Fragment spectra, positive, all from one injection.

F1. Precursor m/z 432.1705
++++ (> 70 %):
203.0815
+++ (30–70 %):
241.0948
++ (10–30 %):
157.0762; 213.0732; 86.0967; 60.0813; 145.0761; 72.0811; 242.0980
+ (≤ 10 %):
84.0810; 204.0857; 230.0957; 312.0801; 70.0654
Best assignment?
Formula candidates: C20H26N5O4S+, score 0.12. By mass alone: 145.0761 C9H9N2+, 86.0967 C5H12N+, 84.0810 C5H10N+, 72.0811 C4H10N+, 70.0654 C4H8N+, 60.0813 C3H10N+. Retention 100 s.

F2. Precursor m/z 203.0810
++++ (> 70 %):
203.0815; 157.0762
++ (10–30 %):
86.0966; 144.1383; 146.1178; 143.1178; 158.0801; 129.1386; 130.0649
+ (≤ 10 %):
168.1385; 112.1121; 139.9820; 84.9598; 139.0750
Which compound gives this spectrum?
Ion C11H11N2O2+, likely [M+H]+ of C11H10N2O2; structure open. Confidence 0.70. Retention 100 s.
Annotated peaks: 130.0649 C9H8N+ loss of C2H3NO2; 157.0762 C10H9N2+ loss of CH2O2; 203.0815 C11H11N2O2+ precursor

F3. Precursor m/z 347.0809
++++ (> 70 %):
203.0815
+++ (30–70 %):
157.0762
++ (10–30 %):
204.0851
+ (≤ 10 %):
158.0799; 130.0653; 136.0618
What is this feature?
Formula candidates: C15H15N4O4S+, score 0.62. If right, neutral C15H14N4O4S, [M+H]+. Assuming C15H15N4O4S+: fragments: 203.0815 C11H11N2O2+, 157.0762 C10H9N2+. Retention 101 s.

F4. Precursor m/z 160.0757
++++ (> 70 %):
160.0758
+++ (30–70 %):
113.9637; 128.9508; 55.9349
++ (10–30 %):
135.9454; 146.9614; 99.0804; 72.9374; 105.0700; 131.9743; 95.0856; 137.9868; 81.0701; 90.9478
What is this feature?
Ion formula probably C10H10NO+. Much of the strong signal is not assigned to this ion. Retention 101 s.

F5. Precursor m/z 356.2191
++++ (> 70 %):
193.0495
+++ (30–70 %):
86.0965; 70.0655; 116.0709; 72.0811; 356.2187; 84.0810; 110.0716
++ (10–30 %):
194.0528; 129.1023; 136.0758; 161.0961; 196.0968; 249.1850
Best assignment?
Ion C17H30N3O5+, likely [M+H]+ of C17H29N3O5; structure open. Class: Carboxylic acids and derivatives. A better scan would help confirm this. Confidence 0.75. Retention 102 s.
Annotated peaks: 70.0655 C4H8N+; 72.0811 C4H10N+; 84.0810 C5H10N+; 86.0965 C5H12N+; 110.0716 C5H8N3+; 116.0709 C5H10NO2+; 129.1023 C6H13N2O+; 136.0758 C8H10NO+; 161.0961 C11H13O+; 193.0495 C10H9O4+; 196.0968 C10H14NO3+; 249.1850 C16H25O2+; 356.2187 C17H30N3O5+ precursor

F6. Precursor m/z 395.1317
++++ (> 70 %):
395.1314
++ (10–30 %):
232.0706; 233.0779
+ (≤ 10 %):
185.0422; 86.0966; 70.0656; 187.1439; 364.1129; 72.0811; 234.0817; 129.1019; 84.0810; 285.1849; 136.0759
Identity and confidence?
Losses from the precursor: C6H10O5 to 233.0779. By mass alone: 86.0966 C5H12N+, 84.0810 C5H10N+, 72.0811 C4H10N+, 70.0656 C4H8N+. Retention 102 s.

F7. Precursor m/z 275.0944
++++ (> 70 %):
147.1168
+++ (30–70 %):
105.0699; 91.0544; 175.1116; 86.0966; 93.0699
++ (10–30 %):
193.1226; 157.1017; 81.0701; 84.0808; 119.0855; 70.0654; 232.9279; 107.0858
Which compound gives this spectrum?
Formula candidates: C15H16ClN2O+, score 0.48. By mass alone: 157.1017 C12H13+, 147.1168 C11H15+, 119.0855 C9H11+, 107.0858 C8H11+, 105.0699 C8H9+, 93.0699 C7H9+, 91.0544 C7H7+, 84.0808 C5H10N+, 81.0701 C6H9+, 70.0654 C4H8N+. Retention 102 s.

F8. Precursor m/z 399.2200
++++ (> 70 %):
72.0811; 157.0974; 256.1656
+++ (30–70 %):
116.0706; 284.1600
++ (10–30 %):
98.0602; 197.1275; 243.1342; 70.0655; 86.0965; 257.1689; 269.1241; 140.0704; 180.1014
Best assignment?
By mass alone: 116.0706 C5H10NO2+, 86.0965 C5H12N+, 72.0811 C4H10N+, 70.0655 C4H8N+. Retention 102 s.

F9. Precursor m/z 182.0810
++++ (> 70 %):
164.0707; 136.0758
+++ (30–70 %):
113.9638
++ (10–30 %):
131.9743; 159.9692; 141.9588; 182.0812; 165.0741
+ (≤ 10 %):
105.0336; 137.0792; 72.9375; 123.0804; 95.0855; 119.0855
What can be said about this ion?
Ion C9H12NO3+, likely [M+H]+ of C9H11NO3; structure open. Confidence 0.89. Retention 103 s.
Annotated peaks: 95.0855 C7H11+ loss of C2HNO3; 105.0336 C7H5O+ loss of C2H7NO2; 123.0804 C8H11O+ loss of CHNO2; 136.0758 C8H10NO+ loss of CH2O2; 164.0707 C9H10NO2+ loss of H2O; 182.0812 C9H12NO3+ precursor

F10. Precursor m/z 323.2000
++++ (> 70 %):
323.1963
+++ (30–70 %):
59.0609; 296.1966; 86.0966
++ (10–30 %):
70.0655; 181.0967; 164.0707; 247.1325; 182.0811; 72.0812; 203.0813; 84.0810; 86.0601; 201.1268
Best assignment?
By mass alone: 86.0966 C5H12N+, 86.0601 C4H8NO+, 84.0810 C5H10N+, 72.0812 C4H10N+, 70.0655 C4H8N+, 59.0609 C2H7N2+. Retention 103 s.

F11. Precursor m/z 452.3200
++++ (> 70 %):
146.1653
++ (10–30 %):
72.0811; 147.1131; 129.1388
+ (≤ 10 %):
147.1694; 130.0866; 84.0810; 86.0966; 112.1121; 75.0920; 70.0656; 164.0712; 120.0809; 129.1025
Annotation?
By mass alone: 146.1653 C7H20N3+, 129.1388 C7H17N2+, 86.0966 C5H12N+, 84.0810 C5H10N+, 72.0811 C4H10N+. Retention 103 s.

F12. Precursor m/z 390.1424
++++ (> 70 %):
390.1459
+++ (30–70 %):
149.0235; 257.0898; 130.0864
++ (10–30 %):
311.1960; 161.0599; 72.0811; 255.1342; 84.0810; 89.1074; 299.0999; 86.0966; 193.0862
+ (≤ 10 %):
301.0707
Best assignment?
By mass alone: 89.1074 C4H13N2+, 86.0966 C5H12N+, 84.0810 C5H10N+, 72.0811 C4H10N+. Retention 103 s.

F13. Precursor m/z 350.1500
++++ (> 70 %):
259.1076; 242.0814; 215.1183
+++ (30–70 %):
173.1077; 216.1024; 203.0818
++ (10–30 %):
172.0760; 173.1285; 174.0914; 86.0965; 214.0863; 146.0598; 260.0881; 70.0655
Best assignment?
Formula candidates: C20H20N3O3+, score 0.49. By mass alone: 86.0965 C5H12N+, 70.0655 C4H8N+. Retention 103 s.

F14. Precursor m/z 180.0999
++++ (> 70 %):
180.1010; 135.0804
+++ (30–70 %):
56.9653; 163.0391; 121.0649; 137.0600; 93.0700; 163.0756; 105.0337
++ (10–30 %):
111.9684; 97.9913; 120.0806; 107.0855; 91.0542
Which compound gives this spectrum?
By mass alone: 120.0806 C8H10N+. Retention 104 s.

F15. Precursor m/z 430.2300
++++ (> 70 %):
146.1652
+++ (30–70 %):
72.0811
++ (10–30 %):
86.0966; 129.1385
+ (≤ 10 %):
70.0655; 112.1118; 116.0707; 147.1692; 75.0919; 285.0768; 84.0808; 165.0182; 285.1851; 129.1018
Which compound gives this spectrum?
Ion formula probably C18H32N5O7+. The call may need more than this one scan. Confidence 0.59. Retention 104 s.
Annotated peaks: 70.0655 C4H8N+; 72.0811 C4H10N+; 75.0919 C3H11N2+; 84.0808 C5H10N+; 86.0966 C5H12N+; 112.1118 C7H14N+; 116.0707 C5H10NO2+; 129.1385 C7H17N2+; 146.1652 C7H20N3+

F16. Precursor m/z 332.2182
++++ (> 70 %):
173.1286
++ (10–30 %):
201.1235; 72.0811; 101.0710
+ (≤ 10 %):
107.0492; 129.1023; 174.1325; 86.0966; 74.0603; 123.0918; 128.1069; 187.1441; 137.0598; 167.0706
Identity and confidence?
Ion C15H30N3O5+, likely [M+H]+ of C15H29N3O5; structure open. Confidence 0.96. Retention 105 s.
Candidates for C15H29N3O5 [M+H]+, with the chance of each: 0.20 Thr-Val-Leu, CC(C)CC(NC(=O)C(NC(=O)C(N)C(C)O)C(C)C)C(=O)O; 0.14 Thr-Val-Ile, CCC(C)C(NC(=O)C(NC(=O)C(N)C(C)O)C(C)C)C(=O)O; 0.66 other
Annotated peaks: 72.0811 C4H10N+; 74.0603 C3H8NO+; 86.0966 C5H12N+; 101.0710 C4H9N2O+; 107.0492 C7H7O+; 123.0918 C7H11N2+; 128.1069 C7H14NO+; 129.1023 C6H13N2O+; 137.0598 C8H9O2+; 173.1286 C8H17N2O2+; 187.1441 C9H19N2O2+; 201.1235 C9H17N2O3+

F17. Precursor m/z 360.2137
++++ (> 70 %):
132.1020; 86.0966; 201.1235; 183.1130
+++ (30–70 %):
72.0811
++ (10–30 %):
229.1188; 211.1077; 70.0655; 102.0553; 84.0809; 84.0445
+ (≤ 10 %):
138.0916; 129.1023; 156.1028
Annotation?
[M+H]+ of C16H29N3O6; a weak lead is Glu-Val-Leu, CC(C)CC(NC(=O)C(NC(=O)C(N)CCC(=O)O)C(C)C)C(=O)O or something close to it. Confidence 0.52. Retention 106 s.
Candidates for C16H29N3O6 [M+H]+, with the chance of each: 0.36 Glu-Val-Leu, CC(C)CC(NC(=O)C(NC(=O)C(N)CCC(=O)O)C(C)C)C(=O)O; 0.05 Glu-Val-Ile, CCC(C)C(NC(=O)C(NC(=O)C(N)CCC(=O)O)C(C)C)C(=O)O; 0.59 other
Annotated peaks: 70.0655 C4H8N+; 72.0811 C4H10N+; 84.0445 C4H6NO+; 84.0809 C5H10N+; 86.0966 C5H12N+; 102.0553 C4H8NO2+; 129.1023 C6H13N2O+; 132.1020 C6H14NO2+; 138.0916 C8H12NO+; 156.1028 C8H14NO2+; 183.1130 C9H15N2O2+; 201.1235 C9H17N2O3+; 211.1077 C10H15N2O3+; 229.1188 C10H17N2O4+

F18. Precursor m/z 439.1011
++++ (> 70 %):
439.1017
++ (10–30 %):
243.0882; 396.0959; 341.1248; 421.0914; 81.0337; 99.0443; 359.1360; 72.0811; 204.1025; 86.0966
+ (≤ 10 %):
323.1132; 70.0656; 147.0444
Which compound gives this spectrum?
Ion C17H20N4O8P+, likely [M+H]+ of C17H19N4O8P; structure open. Class: Pteridines and derivatives. Confidence 0.90. Retention 106 s.
Candidates, with the chance of each: 0.17 Cc1cc2nc3c(O)nc(=O)nc-3n(CC(O)C(O)C3COP(=O)(O)O3)c2cc1C as [M+H]+; 0.04 flavin mononucleotide, Cc1cc2nc3c(O)nc(=O)nc-3n(CC(O)C(O)C(O)COP(=O)(O)O)c2cc1C as [M+H-H2O]+; 0.79 other
Annotated peaks: 70.0656 C4H8N+; 72.0811 C4H10N+; 81.0337 C5H5O+; 86.0966 C5H12N+; 99.0443 C5H7O2+; 147.0444 C9H7O2+; 204.1025 C12H14NO2+; 341.1248 C17H17N4O4+ loss of H3PO4; 359.1360 C17H19N4O5+ loss of HPO3; 396.0959 C16H19N3O7P+ loss of HNCO; 421.0914 C17H18N4O7P+ loss of H2O; 439.1017 C17H20N4O8P+ precursor

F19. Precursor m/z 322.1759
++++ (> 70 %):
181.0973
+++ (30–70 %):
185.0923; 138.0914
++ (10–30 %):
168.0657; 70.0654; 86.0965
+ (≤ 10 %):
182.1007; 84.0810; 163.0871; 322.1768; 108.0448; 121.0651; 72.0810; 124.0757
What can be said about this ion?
Ion C16H24N3O4+, likely [M+H]+ of C16H23N3O4; structure open. A better scan would help confirm this. Confidence 0.74. Retention 106 s.
Candidates for C16H23N3O4 [M+H]+, with the chance of each: 0.13 CC(=O)NC(Cc1ccccc1)C(=O)NC(CCCN)C(=O)O (in silico); 0.87 other
Annotated peaks: 70.0654 C4H8N+; 72.0810 C4H10N+; 84.0810 C5H10N+; 86.0965 C5H12N+; 108.0448 C6H6NO+; 121.0651 C8H9O+; 138.0914 C8H12NO+; 163.0871 C9H11N2O+; 168.0657 C8H10NO3+; 181.0973 C9H13N2O2+; 185.0923 C8H13N2O3+; 322.1768 C16H24N3O4+ precursor

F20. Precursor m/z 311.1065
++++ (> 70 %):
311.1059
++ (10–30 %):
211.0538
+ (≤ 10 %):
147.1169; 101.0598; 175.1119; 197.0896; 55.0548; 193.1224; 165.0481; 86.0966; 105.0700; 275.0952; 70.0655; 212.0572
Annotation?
Formula candidates: C14H19N2O4S+, score 0.22. Losses from the precursor: C6H10O4 to 165.0481. By mass alone: 147.1169 C11H15+, 105.0700 C8H9+, 86.0966 C5H12N+, 70.0655 C4H8N+, 55.0548 C4H7+. Retention 106 s.

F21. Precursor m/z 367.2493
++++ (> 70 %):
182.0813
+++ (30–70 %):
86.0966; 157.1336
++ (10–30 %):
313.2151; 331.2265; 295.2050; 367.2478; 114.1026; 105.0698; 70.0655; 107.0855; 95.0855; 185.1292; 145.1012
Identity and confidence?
Losses from the precursor: 2 H2O to 331.2265. By mass alone: 145.1012 C11H13+, 107.0855 C8H11+, 105.0698 C8H9+, 95.0855 C7H11+, 86.0966 C5H12N+, 70.0655 C4H8N+. Retention 107 s.

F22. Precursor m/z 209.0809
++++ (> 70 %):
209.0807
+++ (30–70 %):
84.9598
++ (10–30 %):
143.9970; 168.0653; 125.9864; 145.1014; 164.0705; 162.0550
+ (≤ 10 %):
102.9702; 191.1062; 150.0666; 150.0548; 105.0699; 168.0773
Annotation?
Ion formula probably C11H13O4+. Much of the strong signal is not assigned to this ion. Retention 107 s.

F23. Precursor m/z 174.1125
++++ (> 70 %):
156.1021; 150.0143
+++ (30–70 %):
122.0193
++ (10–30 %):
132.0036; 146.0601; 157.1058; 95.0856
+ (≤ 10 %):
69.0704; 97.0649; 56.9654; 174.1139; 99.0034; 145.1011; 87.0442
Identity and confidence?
Ion formula C8H16NO3+; adduct and structure open. Much of the strong signal is not assigned to this ion. Retention 107 s.

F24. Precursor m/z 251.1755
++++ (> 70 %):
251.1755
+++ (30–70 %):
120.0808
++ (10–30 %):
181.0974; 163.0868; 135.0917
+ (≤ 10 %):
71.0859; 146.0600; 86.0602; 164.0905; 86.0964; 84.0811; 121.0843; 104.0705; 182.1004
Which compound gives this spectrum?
Ion C14H23N2O2+, likely [M+H]+ of C14H22N2O2; structure open. Confidence 0.83. Retention 107 s.
Annotated peaks: 71.0859 C5H11+; 84.0811 C5H10N+; 86.0602 C4H8NO+; 86.0964 C5H12N+; 104.0705 C4H10NO2+; 120.0808 C8H10N+; 135.0917 C8H11N2+; 163.0868 C9H11N2O+ loss of C5H12O; 181.0974 C9H13N2O2+ loss of C5H10; 251.1755 C14H23N2O2+ precursor

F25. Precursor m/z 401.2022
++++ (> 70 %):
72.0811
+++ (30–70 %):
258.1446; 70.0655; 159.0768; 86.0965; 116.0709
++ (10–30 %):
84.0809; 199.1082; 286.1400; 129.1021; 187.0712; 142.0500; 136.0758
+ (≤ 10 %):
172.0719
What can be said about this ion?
Ion formula probably C17H29N4O7+. The call may need more than this one scan. Confidence 0.55. Retention 108 s.
Annotated peaks: 70.0655 C4H8N+; 72.0811 C4H10N+; 84.0809 C5H10N+; 86.0965 C5H12N+; 116.0709 C5H10NO2+; 129.1021 C6H13N2O+; 136.0758 C8H10NO+; 142.0500 C6H8NO3+; 159.0768 C6H11N2O3+; 172.0719 C6H10N3O3+; 187.0712 C7H11N2O4+; 199.1082 C9H15N2O3+; 258.1446 C11H20N3O4+; 286.1400 C12H20N3O5+

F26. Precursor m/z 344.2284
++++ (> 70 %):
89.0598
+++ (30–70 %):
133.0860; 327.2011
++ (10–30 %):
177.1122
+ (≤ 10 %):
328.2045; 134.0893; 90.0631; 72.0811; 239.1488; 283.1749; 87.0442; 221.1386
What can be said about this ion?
[M+NH4]+ of C14H30O8; best candidate, uncertain: heptaethylene glycol, OCCOCCOCCOCCOCCOCCOCCO. Class: Organooxygen compounds. Confidence 0.70. Retention 108 s.
Candidates for C14H30O8 [M+NH4]+, with the chance of each: 0.70 heptaethylene glycol, OCCOCCOCCOCCOCCOCCOCCO; 0.30 other
Annotated peaks: 89.0598 C4H9O2+; 133.0860 C6H13O3+; 177.1122 C8H17O4+; 327.2011 C14H31O8+ loss of NH3

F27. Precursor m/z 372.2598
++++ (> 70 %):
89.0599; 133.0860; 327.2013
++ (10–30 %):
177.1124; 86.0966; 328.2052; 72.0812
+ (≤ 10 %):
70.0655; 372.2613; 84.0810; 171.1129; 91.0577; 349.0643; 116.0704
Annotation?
Ion C16H38NO8+, likely [M+NH4]+ of C16H34O8; structure open. Class: Organooxygen compounds. Confidence 0.84. Retention 109 s.
Candidates for C16H34O8 [M+NH4]+, with the chance of each: 0.30 CCOCCOCCOCCOCCOCCOCCOCCO; 0.05 CCC(O)COCCOCCOCCOCCOCCOCCO; 0.65 other
Annotated peaks: 89.0599 C4H9O2+; 133.0860 C6H13O3+; 177.1124 C8H17O4+; 327.2013 C14H31O8+ loss of C2H7N; 372.2613 C16H38NO8+ precursor

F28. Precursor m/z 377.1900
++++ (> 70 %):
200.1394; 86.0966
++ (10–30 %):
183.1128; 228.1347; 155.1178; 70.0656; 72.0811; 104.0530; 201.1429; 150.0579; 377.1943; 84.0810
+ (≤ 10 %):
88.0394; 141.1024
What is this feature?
Formula candidates: C20H29N2O3S+, score 0.09. By mass alone: 88.0394 C3H6NO2+, 86.0966 C5H12N+, 84.0810 C5H10N+, 72.0811 C4H10N+, 70.0656 C4H8N+. Retention 109 s.

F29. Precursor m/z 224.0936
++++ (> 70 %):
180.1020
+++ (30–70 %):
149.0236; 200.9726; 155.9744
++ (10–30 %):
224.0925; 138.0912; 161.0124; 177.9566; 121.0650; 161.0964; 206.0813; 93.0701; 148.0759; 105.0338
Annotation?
Ion formula probably C8H18NO4S+. A better scan would help confirm this. Retention 109 s.

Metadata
Organism: Rattus norvegicus
Mass spectrometer: Q Exactive
Material: feces
Project: ONR RatStudy
Keywords: Sleep Deprivation
